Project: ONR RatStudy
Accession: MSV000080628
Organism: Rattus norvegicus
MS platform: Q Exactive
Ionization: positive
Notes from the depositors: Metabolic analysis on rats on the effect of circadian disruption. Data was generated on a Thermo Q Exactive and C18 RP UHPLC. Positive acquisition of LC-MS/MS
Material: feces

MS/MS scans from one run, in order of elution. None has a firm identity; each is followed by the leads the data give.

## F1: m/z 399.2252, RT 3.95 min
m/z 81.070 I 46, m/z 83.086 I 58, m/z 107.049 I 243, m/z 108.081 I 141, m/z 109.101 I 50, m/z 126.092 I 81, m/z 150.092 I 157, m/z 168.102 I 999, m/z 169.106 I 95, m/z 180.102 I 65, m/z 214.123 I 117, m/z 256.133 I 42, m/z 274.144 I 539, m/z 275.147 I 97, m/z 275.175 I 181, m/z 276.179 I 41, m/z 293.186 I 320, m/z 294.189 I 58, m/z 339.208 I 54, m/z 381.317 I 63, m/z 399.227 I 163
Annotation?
Likely formula C23H30N2O4 ([M+H]+, ion C23H31N2O4+).
Fragment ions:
- 399.227 C23H31N2O4+ precursor
- 339.208 C21H27N2O2+
- 293.186 C16H25N2O3+
- 275.175 C16H23N2O2+
- 274.144 C16H20NO3+
- 256.133 C16H18NO2+
- 214.123 C14H16NO+
- 180.102 C10H14NO2+
- 168.102 C9H14NO2+
- 150.092 C9H12NO+
- 126.092 C7H12NO+
- 109.101 C8H13+
- 108.081 C7H10N+
- 107.049 C7H7O+
- 83.086 C6H11+
- 81.070 C6H9+

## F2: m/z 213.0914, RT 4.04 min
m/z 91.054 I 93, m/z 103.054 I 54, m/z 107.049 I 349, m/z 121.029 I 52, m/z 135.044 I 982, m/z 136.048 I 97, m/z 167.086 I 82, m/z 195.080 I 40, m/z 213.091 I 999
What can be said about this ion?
Tentatively Pinosylvin, Oc1cc(O)cc(C=Cc2ccccc2)c1 (C14H12O2, [M+H]+). Likely class: Stilbenes.
Fragment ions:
- 213.091 C14H13O2+ precursor
- 195.080 C14H11O+
- 167.086 C13H11+
- 135.044 C8H7O2+
- 121.029 C7H5O2+
- 107.049 C7H7O+
- 103.054 C8H7+
- 91.054 C7H7+
Ranked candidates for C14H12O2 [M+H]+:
- 61% Pinosylvin, Oc1cc(O)cc(C=Cc2ccccc2)c1
- 4% 2-phenyl-2,3-dihydro-1-benzofuran-4-ol, Oc1cccc2c1CC(c1ccccc1)O2
- 35% other

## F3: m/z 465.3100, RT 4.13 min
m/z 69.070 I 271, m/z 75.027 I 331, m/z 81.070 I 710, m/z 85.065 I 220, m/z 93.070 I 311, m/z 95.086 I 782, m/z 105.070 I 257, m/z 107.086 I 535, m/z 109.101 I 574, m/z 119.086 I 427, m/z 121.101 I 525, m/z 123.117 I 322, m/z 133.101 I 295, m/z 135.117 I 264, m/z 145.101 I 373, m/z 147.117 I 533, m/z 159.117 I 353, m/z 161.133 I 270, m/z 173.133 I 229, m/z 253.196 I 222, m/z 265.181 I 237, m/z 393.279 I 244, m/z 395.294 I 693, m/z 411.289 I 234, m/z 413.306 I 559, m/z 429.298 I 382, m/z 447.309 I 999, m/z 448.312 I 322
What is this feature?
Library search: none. No confident formula. Low-mass fragments fit 173.133 C13H17+, 161.133 C12H17+, 159.117 C12H15+, 147.117 C11H15+, 145.101 C11H13+, 135.117 C10H15+, 133.101 C10H13+, 123.117 C9H15+, 121.101 C9H13+, 119.086 C9H11+, 109.101 C8H13+, 107.086 C8H11+, 105.070 C8H9+, 95.086 C7H11+, 93.070 C7H9+, 81.070 C6H9+, 69.070 C5H9+.

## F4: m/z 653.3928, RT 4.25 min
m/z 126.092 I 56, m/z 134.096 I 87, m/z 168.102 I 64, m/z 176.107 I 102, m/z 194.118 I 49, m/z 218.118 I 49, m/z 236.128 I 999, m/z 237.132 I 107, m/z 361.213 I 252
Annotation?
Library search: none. No confident formula. Low-mass fragments fit 134.096 C9H12N+, 126.092 C7H12NO+.

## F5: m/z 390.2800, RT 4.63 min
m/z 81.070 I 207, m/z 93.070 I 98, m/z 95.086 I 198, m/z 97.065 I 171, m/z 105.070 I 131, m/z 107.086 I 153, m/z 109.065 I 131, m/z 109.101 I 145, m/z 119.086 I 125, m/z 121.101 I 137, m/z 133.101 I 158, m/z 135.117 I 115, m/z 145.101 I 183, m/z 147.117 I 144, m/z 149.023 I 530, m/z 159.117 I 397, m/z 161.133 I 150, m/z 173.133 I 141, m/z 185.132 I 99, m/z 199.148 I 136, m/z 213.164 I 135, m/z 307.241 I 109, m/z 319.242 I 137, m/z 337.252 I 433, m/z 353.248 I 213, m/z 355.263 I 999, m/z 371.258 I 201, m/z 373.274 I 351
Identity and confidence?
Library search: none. No confident formula. Low-mass fragments fit 173.133 C13H17+, 161.133 C12H17+, 159.117 C12H15+, 147.117 C11H15+, 145.101 C11H13+, 135.117 C10H15+, 133.101 C10H13+, 121.101 C9H13+, 119.086 C9H11+, 109.101 C8H13+, 107.086 C8H11+, 105.070 C8H9+, 95.086 C7H11+, 93.070 C7H9+, 81.070 C6H9+.

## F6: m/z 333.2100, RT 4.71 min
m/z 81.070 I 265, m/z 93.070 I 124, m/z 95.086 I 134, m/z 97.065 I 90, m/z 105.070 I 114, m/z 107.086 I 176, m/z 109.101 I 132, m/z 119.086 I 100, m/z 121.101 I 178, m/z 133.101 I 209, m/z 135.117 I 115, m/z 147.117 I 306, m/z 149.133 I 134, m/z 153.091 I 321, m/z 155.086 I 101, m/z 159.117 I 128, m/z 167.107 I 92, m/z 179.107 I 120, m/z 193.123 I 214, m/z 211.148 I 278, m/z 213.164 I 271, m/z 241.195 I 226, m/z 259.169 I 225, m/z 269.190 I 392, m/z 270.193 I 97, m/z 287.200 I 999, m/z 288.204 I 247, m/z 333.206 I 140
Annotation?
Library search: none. No confident formula. Low-mass fragments fit 159.117 C12H15+, 155.086 C12H11+, 149.133 C11H17+, 147.117 C11H15+, 135.117 C10H15+, 133.101 C10H13+, 121.101 C9H13+, 119.086 C9H11+, 109.101 C8H13+, 107.086 C8H11+, 105.070 C8H9+, 95.086 C7H11+, 93.070 C7H9+, 81.070 C6H9+.

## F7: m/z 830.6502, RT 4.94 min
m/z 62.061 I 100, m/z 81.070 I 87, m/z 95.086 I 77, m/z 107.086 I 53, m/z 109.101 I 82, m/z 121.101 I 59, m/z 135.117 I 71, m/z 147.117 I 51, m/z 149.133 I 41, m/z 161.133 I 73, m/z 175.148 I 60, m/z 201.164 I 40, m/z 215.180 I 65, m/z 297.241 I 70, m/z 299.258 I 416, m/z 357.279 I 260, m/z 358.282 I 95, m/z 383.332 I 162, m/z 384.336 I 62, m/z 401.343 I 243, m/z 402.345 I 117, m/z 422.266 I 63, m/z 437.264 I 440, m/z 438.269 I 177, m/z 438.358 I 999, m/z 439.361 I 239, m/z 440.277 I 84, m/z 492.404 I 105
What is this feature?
Best ion formula, uncertain: C50H88NO8+.
Fragment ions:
- 492.404 C30H54NO4+
- 438.358 C26H48NO4+
- 401.343 C27H45O2+
- 383.332 C27H43O+
- 357.279 C24H37O2+
- 299.258 C18H35O3+
- 297.241 C18H33O3+
- 215.180 C16H23+
- 201.164 C15H21+
- 175.148 C13H19+
- 161.133 C12H17+
- 149.133 C11H17+
- 147.117 C11H15+
- 135.117 C10H15+
- 121.101 C9H13+
- 109.101 C8H13+
- 107.086 C8H11+
- 95.086 C7H11+
- 81.070 C6H9+
- 62.061 C2H8NO+

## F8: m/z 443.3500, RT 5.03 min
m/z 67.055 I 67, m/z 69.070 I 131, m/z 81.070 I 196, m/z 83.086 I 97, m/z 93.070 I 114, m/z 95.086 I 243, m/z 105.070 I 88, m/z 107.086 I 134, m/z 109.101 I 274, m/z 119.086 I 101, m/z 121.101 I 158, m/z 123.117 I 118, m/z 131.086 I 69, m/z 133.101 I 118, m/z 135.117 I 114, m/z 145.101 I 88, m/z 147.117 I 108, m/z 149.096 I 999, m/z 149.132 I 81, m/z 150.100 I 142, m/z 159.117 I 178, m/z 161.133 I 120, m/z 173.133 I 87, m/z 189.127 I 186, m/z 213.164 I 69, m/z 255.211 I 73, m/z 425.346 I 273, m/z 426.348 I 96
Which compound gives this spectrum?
Composition C29H47O3+; not identified further. This scan alone may not settle the call.
Fragment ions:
- 255.211 C19H27+
- 213.164 C16H21+
- 189.127 C13H17O+
- 173.133 C13H17+
- 161.133 C12H17+
- 159.117 C12H15+
- 149.132 C11H17+
- 149.096 C10H13O+
- 147.117 C11H15+
- 145.101 C11H13+
- 135.117 C10H15+
- 133.101 C10H13+
- 131.086 C10H11+
- 123.117 C9H15+
- 121.101 C9H13+
- 119.086 C9H11+
- 109.101 C8H13+
- 107.086 C8H11+
- 105.070 C8H9+
- 95.086 C7H11+
- 93.070 C7H9+
- 83.086 C6H11+
- 81.070 C6H9+
- 69.070 C5H9+
- 67.055 C5H7+

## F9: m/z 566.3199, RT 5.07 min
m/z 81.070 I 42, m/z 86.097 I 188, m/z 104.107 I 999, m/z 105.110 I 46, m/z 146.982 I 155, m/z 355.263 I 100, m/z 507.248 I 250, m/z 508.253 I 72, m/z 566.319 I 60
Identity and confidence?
Tentatively the lipid LPC 20:4 (C28H50NO7P, [M+Na]+).
Fragment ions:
- 566.319 C28H50NNaO7P+ precursor
- 507.248 C25H41NaO7P+
- 146.982 C2H5NaO4P+
- 104.107 C5H14NO+
- 86.097 C5H12N+
- 81.070 C6H9+

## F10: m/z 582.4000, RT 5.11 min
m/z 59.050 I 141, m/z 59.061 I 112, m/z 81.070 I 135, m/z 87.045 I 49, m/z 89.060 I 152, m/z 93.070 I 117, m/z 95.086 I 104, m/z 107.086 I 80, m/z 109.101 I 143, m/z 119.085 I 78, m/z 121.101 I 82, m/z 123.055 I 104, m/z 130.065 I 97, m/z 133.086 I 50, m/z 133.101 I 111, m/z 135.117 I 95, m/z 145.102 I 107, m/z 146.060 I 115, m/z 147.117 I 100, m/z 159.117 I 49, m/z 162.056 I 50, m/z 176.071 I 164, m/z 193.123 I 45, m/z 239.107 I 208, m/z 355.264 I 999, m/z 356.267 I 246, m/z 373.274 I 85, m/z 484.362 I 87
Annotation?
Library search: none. No confident formula. Low-mass fragments fit 147.117 C11H15+, 145.102 C11H13+, 135.117 C10H15+, 133.101 C10H13+, 130.065 C9H8N+, 121.101 C9H13+, 119.085 C9H11+, 109.101 C8H13+, 107.086 C8H11+, 95.086 C7H11+, 93.070 C7H9+, 89.060 C4H9O2+, 81.070 C6H9+, 59.061 C2H7N2+, 59.050 C3H7O+. Possible markers: 89.060 (polyethylene glycol unit).

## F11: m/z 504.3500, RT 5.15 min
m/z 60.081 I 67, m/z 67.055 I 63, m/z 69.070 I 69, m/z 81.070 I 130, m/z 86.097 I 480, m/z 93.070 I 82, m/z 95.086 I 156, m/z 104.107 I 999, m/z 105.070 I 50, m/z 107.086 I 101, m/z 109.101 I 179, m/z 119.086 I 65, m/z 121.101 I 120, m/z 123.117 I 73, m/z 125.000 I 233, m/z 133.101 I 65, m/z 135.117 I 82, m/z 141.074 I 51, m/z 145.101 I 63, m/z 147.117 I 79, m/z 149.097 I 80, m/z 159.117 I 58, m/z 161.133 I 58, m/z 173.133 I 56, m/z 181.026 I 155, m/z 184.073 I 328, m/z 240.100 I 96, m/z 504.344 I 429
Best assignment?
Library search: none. No confident formula. Low-mass fragments fit 173.133 C13H17+, 161.133 C12H17+, 159.117 C12H15+, 149.097 C10H13O+, 147.117 C11H15+, 145.101 C11H13+, 135.117 C10H15+, 133.101 C10H13+, 123.117 C9H15+, 121.101 C9H13+, 119.086 C9H11+, 109.101 C8H13+, 107.086 C8H11+, 105.070 C8H9+, 104.107 C5H14NO+, 95.086 C7H11+, 93.070 C7H9+, 86.097 C5H12N+, 81.070 C6H9+, 69.070 C5H9+, 67.055 C5H7+, 60.081 C3H10N+. Possible markers: 104.107 (choline).

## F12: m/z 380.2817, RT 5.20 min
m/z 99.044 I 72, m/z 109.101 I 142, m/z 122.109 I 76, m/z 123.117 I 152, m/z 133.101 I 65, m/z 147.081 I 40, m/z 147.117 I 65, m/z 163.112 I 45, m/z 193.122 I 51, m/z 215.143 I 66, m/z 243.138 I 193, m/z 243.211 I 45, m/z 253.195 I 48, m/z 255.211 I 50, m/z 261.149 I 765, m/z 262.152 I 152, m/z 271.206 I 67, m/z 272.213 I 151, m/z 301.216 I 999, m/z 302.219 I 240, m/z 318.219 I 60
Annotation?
Likely formula C22H34O4 ([M+NH4]+, ion C22H38NO4+). Likely class: Prenol lipids.
Fragment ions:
- 301.216 C20H29O2+
- 272.213 C19H28O+•
- 271.206 C19H27O+
- 255.211 C19H27+
- 253.195 C19H25+
- 243.211 C18H27+
- 193.122 C12H17O2+
- 163.112 C11H15O+
- 147.117 C11H15+
- 147.081 C10H11O+
- 133.101 C10H13+
- 123.117 C9H15+
- 109.101 C8H13+
- 99.044 C5H7O2+

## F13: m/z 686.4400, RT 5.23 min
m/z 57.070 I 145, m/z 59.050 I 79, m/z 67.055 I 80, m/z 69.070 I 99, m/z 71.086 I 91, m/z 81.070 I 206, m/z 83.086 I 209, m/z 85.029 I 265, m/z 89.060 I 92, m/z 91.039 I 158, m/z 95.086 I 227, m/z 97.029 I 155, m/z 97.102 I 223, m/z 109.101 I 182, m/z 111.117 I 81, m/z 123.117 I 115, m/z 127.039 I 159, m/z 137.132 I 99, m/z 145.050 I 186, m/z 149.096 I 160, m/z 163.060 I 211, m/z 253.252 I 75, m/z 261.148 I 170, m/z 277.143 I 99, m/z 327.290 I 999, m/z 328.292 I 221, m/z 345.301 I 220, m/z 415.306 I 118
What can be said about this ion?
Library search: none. Formula candidates: C43H60NO6+ 0.09. Low-mass fragments fit 137.132 C10H17+, 127.039 C6H7O3+, 123.117 C9H15+, 111.117 C8H15+, 109.101 C8H13+, 97.102 C7H13+, 97.029 C5H5O2+, 95.086 C7H11+, 91.039 C3H7O3+, 89.060 C4H9O2+, 85.029 C4H5O2+, 83.086 C6H11+, 81.070 C6H9+, 71.086 C5H11+, 69.070 C5H9+, 67.055 C5H7+, 59.050 C3H7O+, 57.070 C4H9+.

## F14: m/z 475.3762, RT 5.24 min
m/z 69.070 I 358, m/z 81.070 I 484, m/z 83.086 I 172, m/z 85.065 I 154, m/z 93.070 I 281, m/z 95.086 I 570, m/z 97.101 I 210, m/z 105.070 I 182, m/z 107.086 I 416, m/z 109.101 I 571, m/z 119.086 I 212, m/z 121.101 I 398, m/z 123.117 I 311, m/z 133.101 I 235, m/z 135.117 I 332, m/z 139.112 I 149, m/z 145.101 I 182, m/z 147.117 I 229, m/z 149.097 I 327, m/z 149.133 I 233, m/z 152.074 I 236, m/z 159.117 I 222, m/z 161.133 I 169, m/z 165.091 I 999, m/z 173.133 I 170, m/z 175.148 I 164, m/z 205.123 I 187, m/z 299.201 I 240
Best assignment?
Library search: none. No confident formula. Low-mass fragments fit 173.133 C13H17+, 161.133 C12H17+, 159.117 C12H15+, 149.133 C11H17+, 149.097 C10H13O+, 147.117 C11H15+, 145.101 C11H13+, 139.112 C9H15O+, 135.117 C10H15+, 133.101 C10H13+, 123.117 C9H15+, 121.101 C9H13+, 119.086 C9H11+, 109.101 C8H13+, 107.086 C8H11+, 105.070 C8H9+, 97.101 C7H13+, 95.086 C7H11+, 93.070 C7H9+, 85.065 C5H9O+, 83.086 C6H11+, 81.070 C6H9+, 69.070 C5H9+.

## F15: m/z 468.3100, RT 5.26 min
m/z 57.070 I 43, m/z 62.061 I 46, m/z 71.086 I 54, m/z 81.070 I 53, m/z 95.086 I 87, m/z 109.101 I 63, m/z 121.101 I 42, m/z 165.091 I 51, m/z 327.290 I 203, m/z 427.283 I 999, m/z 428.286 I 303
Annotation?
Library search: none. No confident formula. Neutral losses: C2H8NO4P to 327.290. Low-mass fragments fit 109.101 C8H13+, 95.086 C7H11+, 81.070 C6H9+, 71.086 C5H11+.

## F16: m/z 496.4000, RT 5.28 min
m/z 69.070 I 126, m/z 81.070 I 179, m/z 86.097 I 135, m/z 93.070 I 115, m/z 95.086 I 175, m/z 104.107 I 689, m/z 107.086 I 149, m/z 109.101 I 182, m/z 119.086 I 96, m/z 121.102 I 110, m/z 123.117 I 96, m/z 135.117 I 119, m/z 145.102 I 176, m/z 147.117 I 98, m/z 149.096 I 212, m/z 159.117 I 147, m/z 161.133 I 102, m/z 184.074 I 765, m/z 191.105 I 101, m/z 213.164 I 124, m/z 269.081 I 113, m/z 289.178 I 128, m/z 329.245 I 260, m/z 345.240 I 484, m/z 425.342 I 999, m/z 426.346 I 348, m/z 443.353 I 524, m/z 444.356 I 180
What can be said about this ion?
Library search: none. No confident formula. Low-mass fragments fit 161.133 C12H17+, 159.117 C12H15+, 147.117 C11H15+, 145.102 C11H13+, 135.117 C10H15+, 123.117 C9H15+, 121.102 C9H13+, 119.086 C9H11+, 109.101 C8H13+, 107.086 C8H11+, 104.107 C5H14NO+, 95.086 C7H11+, 93.070 C7H9+, 86.097 C5H12N+, 81.070 C6H9+, 69.070 C5H9+. Possible markers: 104.107 (choline).

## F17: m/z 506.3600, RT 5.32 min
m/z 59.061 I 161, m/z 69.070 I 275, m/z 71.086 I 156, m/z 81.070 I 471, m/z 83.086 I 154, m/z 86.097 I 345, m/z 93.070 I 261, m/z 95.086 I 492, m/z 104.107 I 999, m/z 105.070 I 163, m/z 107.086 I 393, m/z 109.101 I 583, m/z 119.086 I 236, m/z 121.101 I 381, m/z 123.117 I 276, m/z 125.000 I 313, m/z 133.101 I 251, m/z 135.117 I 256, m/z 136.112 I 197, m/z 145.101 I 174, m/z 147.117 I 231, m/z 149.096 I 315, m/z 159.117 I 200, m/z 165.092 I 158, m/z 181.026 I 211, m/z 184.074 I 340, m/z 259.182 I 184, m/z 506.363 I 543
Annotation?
Best ion formula, uncertain: C26H53NO6P+. Another ion of the same compound would help confirm this.
Fragment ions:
- 506.363 C26H53NO6P+ precursor
- 184.074 C5H15NO4P+
- 181.026 C5H10O5P+
- 165.092 C10H13O2+
- 159.117 C12H15+
- 149.096 C10H13O+
- 147.117 C11H15+
- 145.101 C11H13+
- 136.112 C9H14N+
- 135.117 C10H15+
- 133.101 C10H13+
- 125.000 C2H6O4P+
- 123.117 C9H15+
- 121.101 C9H13+
- 119.086 C9H11+
- 109.101 C8H13+
- 107.086 C8H11+
- 105.070 C8H9+
- 104.107 C5H14NO+
- 95.086 C7H11+
- 93.070 C7H9+
- 86.097 C5H12N+
- 83.086 C6H11+
- 81.070 C6H9+
- 71.086 C5H11+
- 69.070 C5H9+

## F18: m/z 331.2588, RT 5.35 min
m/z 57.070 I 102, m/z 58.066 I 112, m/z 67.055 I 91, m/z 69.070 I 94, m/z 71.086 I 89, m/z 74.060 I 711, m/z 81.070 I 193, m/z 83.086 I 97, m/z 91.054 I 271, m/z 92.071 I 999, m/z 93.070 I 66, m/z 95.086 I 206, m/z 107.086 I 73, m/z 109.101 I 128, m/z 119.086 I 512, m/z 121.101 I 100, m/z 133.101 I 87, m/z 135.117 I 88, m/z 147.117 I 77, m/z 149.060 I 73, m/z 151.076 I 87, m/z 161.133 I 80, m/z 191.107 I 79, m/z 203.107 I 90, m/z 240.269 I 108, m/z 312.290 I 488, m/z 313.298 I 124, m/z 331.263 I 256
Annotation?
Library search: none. Formula candidates: C17H35N2O4+ 0.32. Low-mass fragments fit 121.101 C9H13+, 119.086 C9H11+, 109.101 C8H13+, 107.086 C8H11+, 95.086 C7H11+, 93.070 C7H9+, 92.071 C3H10NO2+, 91.054 C7H7+, 83.086 C6H11+, 81.070 C6H9+, 74.060 C3H8NO+, 71.086 C5H11+, 69.070 C5H9+, 67.055 C5H7+, 58.066 C3H8N+, 57.070 C4H9+. Possible markers: 91.054 (benzyl or tropylium).

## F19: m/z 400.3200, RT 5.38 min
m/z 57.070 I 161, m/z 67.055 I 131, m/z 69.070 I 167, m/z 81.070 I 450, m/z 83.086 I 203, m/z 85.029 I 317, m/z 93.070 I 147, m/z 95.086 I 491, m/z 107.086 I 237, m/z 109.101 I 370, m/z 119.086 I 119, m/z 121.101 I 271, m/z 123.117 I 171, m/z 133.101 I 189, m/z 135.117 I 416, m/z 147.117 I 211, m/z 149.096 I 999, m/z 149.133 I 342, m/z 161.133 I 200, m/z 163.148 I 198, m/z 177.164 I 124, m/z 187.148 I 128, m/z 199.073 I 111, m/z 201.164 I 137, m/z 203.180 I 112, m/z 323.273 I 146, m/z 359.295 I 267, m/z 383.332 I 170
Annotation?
Best ion formula, uncertain: C26H42NO2+.
Fragment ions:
- 359.295 C24H39O2+
- 323.273 C24H35+
- 203.180 C15H23+
- 201.164 C15H21+
- 187.148 C14H19+
- 177.164 C13H21+
- 163.148 C12H19+
- 161.133 C12H17+
- 149.133 C11H17+
- 149.096 C10H13O+
- 147.117 C11H15+
- 135.117 C10H15+
- 133.101 C10H13+
- 123.117 C9H15+
- 121.101 C9H13+
- 119.086 C9H11+
- 109.101 C8H13+
- 107.086 C8H11+
- 95.086 C7H11+
- 93.070 C7H9+
- 85.029 C4H5O2+
- 83.086 C6H11+
- 81.070 C6H9+
- 69.070 C5H9+
- 67.055 C5H7+
- 57.070 C4H9+
